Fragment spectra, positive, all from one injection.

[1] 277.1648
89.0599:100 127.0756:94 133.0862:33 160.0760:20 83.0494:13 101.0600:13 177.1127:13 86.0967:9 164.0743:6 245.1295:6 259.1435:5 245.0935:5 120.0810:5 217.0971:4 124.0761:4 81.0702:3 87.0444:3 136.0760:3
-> Likely formula C13H24O6 ([M+H]+, ion C13H25O6+). Confidence 0.81. RT = 4.1 min.
Peak assignments: 177.1127 C8H17O4+; 133.0862 C6H13O3+; 127.0756 C7H11O2+; 101.0600 C5H9O2+; 89.0599 C4H9O2+; 83.0494 C5H7O+

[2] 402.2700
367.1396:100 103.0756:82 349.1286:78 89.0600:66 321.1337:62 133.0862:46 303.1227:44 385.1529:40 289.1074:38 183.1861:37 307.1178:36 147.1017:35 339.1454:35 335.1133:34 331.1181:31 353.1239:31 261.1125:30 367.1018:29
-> Ion formula C17H40NO9+; adduct and structure open. Much of the strong signal is not assigned to this ion. RT = 4.2 min

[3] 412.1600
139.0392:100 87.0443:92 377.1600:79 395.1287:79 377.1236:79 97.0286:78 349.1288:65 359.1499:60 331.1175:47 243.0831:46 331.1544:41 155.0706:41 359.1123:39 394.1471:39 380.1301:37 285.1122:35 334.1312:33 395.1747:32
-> Likely formula C19H22O9 ([M+NH4]+, ion C19H26NO9+). This scan alone may not settle the call. Confidence 0.85. RT = 4.3 min.
Peak assignments: 377.1236 C19H21O8+; 359.1123 C19H19O7+; 349.1288 C18H21O7+; 331.1175 C18H19O6+; 285.1122 C17H17O4+; 155.0706 C8H11O3+; 139.0392 C7H7O3+; 97.0286 C5H5O2+; 87.0443 C4H7O2+

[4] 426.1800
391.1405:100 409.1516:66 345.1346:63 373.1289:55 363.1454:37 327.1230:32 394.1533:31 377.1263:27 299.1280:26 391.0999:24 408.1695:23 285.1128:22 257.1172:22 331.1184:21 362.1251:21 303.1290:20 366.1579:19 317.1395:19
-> Losses from the precursor: H2O to 408.1695, CH4O to 394.1533, C2H4O2 to 366.1579. RT = 4.2 min

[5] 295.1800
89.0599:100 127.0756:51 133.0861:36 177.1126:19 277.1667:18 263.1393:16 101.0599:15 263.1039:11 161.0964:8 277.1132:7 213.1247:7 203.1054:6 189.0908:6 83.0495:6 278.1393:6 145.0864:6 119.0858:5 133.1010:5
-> Fragments with one fitting formula: 145.0864 C7H13O3+, 133.1010 C10H13+, 133.0861 C6H13O3+, 119.0858 C9H11+, 101.0599 C5H9O2+, 89.0599 C4H9O2+, 83.0495 C5H7O+. RT = 4.1 min

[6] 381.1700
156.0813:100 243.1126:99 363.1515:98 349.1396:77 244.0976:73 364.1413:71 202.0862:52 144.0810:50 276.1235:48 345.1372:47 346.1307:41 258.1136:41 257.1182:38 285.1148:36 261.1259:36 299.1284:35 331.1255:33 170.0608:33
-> Probably not a sample metabolite as such: calcium adduct ion, CaC17H29N2O5+. Confidence 0.67. RT = 4.2 min

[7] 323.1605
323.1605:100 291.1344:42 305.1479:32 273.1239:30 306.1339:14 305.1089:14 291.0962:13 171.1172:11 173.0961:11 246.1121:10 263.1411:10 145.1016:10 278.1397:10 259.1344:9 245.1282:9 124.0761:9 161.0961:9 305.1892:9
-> Best ion formula, uncertain: C16H23N2O5+. Confidence 0.81. RT = 4.0 min.
Peak assignments: 323.1605 C16H23N2O5+ (precursor); 306.1339 C16H20NO5+; 291.1344 C15H19N2O4+; 278.1397 C15H20NO4+; 273.1239 C15H17N2O3+; 246.1121 C14H16NO3+; 245.1282 C14H17N2O2+; 173.0961 C12H13O+; 171.1172 C13H15+; 161.0961 C11H13O+; 145.1016 C11H13+; 124.0761 C7H10NO+

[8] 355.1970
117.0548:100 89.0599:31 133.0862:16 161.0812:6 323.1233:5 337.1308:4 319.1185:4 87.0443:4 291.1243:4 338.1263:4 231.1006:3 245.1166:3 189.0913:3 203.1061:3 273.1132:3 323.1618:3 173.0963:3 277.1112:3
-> Tentatively COC(=O)COCCOCCOCCOCCOCCOCCO or a related isomer (C15H30O9, [M+H]+). Confidence 0.51. RT = 4.1 min.
Chance of each structure for C15H30O9 [M+H]+: COC(=O)COCCOCCOCCOCCOCCOCCO: 27%; something else: 73%
Peak assignments: 161.0812 C7H13O4+; 133.0862 C6H13O3+; 117.0548 C5H9O3+; 89.0599 C4H9O2+; 87.0443 C4H7O2+

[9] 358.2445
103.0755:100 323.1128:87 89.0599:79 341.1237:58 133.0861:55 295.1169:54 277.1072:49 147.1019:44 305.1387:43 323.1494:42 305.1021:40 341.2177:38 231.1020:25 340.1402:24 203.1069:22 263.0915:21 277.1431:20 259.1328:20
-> Tentatively COCCOCCOCCOCCOCCOCCOCCO or a related isomer (C15H32O8, [M+NH4]+). RT = 4.0 min

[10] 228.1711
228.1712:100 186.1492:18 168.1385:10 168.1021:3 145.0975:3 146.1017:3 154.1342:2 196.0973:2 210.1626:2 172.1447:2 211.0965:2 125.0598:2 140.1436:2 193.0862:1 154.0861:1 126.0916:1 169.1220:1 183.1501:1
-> Likely formula C11H21N3O2 ([M+H]+, ion C11H22N3O2+). Confidence 0.81. RT = 4.0 min.
Peak assignments: 228.1712 C11H22N3O2+ (precursor); 186.1492 C10H20NO2+; 183.1501 C10H19N2O+; 172.1447 C8H18N3O+; 169.1220 C10H17O2+; 168.1385 C10H18NO+; 168.1021 C9H14NO2+; 154.1342 C8H16N3+; 154.0861 C8H12NO2+; 145.0975 C6H13N2O2+; 140.1436 C9H18N+; 126.0916 C7H12NO+; 125.0598 C7H9O2+

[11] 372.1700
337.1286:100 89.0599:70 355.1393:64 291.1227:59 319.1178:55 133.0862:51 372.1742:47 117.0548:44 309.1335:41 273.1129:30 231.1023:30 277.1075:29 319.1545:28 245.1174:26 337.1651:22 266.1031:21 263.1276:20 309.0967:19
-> Probably not a sample metabolite as such: calcium adduct ion, CaC16H30NO6+. Confidence 0.80. RT = 4.2 min

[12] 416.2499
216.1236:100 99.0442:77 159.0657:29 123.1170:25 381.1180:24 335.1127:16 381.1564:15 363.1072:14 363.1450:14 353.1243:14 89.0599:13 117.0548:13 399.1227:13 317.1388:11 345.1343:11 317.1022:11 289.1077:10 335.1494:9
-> Ion formula C17H38NO10+; adduct and structure open. This scan alone may not settle the call. Confidence 0.95. RT = 4.0 min.
Peak assignments: 216.1236 C10H18NO4+; 159.0657 C7H11O4+; 123.1170 C9H15+; 117.0548 C5H9O3+; 99.0442 C5H7O2+; 89.0599 C4H9O2+

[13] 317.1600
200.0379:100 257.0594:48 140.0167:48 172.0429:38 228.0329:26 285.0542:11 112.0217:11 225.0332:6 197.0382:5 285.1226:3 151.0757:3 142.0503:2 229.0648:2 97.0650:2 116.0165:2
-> Best ion formula, uncertain: C15H25O7+. The call may need more than this one scan. Much of the strong signal is not assigned to this ion. RT = 4.4 min

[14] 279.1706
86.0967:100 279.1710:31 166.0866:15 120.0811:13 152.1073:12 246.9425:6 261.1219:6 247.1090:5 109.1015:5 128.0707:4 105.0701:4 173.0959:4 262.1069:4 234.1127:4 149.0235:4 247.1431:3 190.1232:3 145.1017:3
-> Tentatively H-Leu-Phe-OH, CC(C)CC(N)C(=O)NC(Cc1ccccc1)C(=O)O or a related isomer (C15H22N2O3, [M+H]+). Likely class: Carboxylic acids and derivatives. Confidence 0.57. RT = 4.3 min.
Chance of each structure for C15H22N2O3 [M+H]+: H-Leu-Phe-OH, CC(C)CC(N)C(=O)NC(Cc1ccccc1)C(=O)O: 22%; H-Ile-Phe, CCC(C)C(N)C(=O)NC(Cc1ccccc1)C(=O)O: 7%; something else: 71%
Peak assignments: 279.1710 C15H23N2O3+ (precursor); 173.0959 C12H13O+; 166.0866 C9H12NO2+; 152.1073 C9H14NO+; 128.0707 C6H10NO2+; 120.0811 C8H10N+; 109.1015 C8H13+; 105.0701 C8H9+; 86.0967 C5H12N+

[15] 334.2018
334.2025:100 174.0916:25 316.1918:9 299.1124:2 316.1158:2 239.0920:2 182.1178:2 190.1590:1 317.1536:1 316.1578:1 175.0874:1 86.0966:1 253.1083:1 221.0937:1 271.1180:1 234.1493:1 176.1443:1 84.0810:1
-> Likely formula C19H27NO4 ([M+H]+, ion C19H28NO4+). Confidence 0.76. RT = 4.0 min.
Peak assignments: 334.2025 C19H28NO4+ (precursor); 316.1918 C19H26NO3+; 190.1590 C13H20N+; 182.1178 C10H16NO2+; 174.0916 C11H12NO+; 86.0966 C5H12N+

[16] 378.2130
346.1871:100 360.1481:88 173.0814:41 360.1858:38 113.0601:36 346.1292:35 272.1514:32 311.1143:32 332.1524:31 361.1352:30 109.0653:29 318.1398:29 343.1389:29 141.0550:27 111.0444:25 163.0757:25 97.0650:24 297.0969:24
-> Losses from the precursor: CH4O to 346.1871. Fragments with one fitting formula: 173.0814 C8H13O4+, 141.0550 C7H9O3+, 113.0601 C6H9O2+, 111.0444 C6H7O2+, 109.0653 C7H9O+, 97.0650 C6H9O+. RT = 4.2 min

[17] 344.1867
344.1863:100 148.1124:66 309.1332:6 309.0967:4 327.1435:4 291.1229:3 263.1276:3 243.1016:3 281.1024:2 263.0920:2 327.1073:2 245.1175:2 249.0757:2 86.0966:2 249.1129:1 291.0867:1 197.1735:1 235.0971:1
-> Best ion formula, uncertain: C20H26NO4+. Confidence 0.85. RT = 4.2 min.
Peak assignments: 344.1863 C20H26NO4+ (precursor); 263.1276 C15H19O4+; 148.1124 C10H14N+

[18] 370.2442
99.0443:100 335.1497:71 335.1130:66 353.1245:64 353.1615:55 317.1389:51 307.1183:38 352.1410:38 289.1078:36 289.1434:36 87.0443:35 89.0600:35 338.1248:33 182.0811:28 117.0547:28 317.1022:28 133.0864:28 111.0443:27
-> Ion formula C16H36NO8+; adduct and structure open. This scan alone may not settle the call. Much of the strong signal is not assigned to this ion. RT = 4.2 min

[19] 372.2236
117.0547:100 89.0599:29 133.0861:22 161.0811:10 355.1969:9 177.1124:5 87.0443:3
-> Likely COC(=O)COCCOCCOCCOCCOCCOCCO (C15H30O9, [M+NH4]+). Confidence 0.73. RT = 4.0 min.
Chance of each structure for C15H30O9 [M+NH4]+: COC(=O)COCCOCCOCCOCCOCCOCCO: 73%; O=C(O)CCOCCOCCOCCOCCOCCOCCO: 5%; something else: 22%
Peak assignments: 355.1969 C15H31O9+; 177.1124 C8H17O4+ from *CCOCCOCCOCCO; 161.0811 C7H13O4+; 133.0861 C6H13O3+ from *CCOCCOCCO; 117.0547 C5H9O3+; 89.0599 C4H9O2+ from *CCOCCO

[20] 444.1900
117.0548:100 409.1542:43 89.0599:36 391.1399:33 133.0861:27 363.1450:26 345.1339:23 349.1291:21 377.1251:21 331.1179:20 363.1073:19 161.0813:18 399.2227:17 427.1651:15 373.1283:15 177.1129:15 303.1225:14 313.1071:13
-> Fragments with one fitting formula: 161.0813 C7H13O4+, 133.0861 C6H13O3+, 117.0548 C5H9O3+, 89.0599 C4H9O2+. Ranked ion formulas (unconfirmed): C20H31ClN3O6+ (score 0.19, explains 69%). RT = 4.3 min

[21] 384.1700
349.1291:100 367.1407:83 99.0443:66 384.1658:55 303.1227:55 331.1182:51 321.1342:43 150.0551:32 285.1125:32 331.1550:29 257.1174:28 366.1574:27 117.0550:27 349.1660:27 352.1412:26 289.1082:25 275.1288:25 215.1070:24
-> Reads as metal adduct ion. Confidence 0.78. RT = 4.2 min

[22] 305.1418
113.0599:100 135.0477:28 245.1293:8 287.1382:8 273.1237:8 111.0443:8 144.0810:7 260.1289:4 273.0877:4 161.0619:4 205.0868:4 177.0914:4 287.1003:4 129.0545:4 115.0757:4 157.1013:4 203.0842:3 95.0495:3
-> Fragments with one fitting formula: 144.0810 C10H10N+, 113.0599 C6H9O2+, 111.0443 C6H7O2+. Ranked ion formulas (unconfirmed): C14H25O5S+ (score 0.24, explains 58%). RT = 4.3 min

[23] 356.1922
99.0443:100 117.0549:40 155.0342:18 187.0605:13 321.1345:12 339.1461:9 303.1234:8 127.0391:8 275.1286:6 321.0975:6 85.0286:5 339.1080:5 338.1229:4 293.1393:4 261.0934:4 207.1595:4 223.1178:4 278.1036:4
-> Best ion formula, uncertain: C14H30NO9+. Confidence 0.75. RT = 4.2 min.
Peak assignments: 187.0605 C8H11O5+; 155.0342 C7H7O4+; 127.0391 C6H7O3+; 117.0549 C5H9O3+; 99.0443 C5H7O2+; 85.0286 C4H5O2+

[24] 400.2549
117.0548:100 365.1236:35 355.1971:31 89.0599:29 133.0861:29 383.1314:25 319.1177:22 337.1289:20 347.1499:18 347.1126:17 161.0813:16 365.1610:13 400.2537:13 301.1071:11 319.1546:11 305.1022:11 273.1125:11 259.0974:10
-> Best ion formula, uncertain: C17H38NO9+. Confidence 0.56. RT = 4.1 min.
Peak assignments: 400.2537 C17H38NO9+ (precursor); 355.1971 C15H31O9+; 161.0813 C7H13O4+; 133.0861 C6H13O3+; 117.0548 C5H9O3+; 89.0599 C4H9O2+

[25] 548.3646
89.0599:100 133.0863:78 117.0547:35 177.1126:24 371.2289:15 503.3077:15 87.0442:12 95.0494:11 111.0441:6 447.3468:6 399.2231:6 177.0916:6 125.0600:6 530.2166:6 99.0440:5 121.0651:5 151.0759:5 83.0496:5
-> Likely formula C24H50O12 ([M+NH4]+, ion C24H54NO12+). This scan alone may not settle the call. Confidence 0.85. RT = 4.3 min.
Peak assignments: 503.3077 C22H47O12+; 371.2289 C16H35O9+; 177.1126 C8H17O4+; 177.0916 C11H13O2+; 151.0759 C9H11O2+; 133.0863 C6H13O3+; 125.0600 C7H9O2+; 121.0651 C8H9O+; 117.0547 C5H9O3+; 111.0441 C6H7O2+; 99.0440 C5H7O2+; 95.0494 C6H7O+; 89.0599 C4H9O2+; 87.0442 C4H7O2+; 83.0496 C5H7O+

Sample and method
Source given for the study: environmental samples
Mass spectrometer: Q Exactive
Study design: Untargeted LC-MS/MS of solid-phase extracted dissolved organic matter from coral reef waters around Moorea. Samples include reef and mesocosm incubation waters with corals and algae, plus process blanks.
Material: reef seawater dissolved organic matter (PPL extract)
Extract: solid-phase extraction (PPL)
Setting: coral reef, Moorea
Dataset: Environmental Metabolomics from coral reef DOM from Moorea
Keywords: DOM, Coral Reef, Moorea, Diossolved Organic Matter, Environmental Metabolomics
